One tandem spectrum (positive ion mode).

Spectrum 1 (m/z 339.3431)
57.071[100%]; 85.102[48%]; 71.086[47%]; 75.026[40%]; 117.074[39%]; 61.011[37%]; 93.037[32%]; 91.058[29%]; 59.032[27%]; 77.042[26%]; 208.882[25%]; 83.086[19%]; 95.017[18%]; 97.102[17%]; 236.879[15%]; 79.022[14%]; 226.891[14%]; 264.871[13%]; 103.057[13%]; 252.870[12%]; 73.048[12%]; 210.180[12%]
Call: Fragments with one fitting formula: 97.102 C7H13+, 85.102 C6H13+, 83.086 C6H11+. RT 0.0 min. CE 30.

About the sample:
Organism or sample type: Homo sapiens
MS platform: Agilent 6545 QTOF
Run details: strain: MDA-MB-231; extract: 80% methanol; genotype: control (empty vector); material: breast cancer cells; chromatography: Reversed phase; Agilent InfityLab Poroshell 120 SB-C18 (100 x 2.1mm, 2.7um)
Dataset: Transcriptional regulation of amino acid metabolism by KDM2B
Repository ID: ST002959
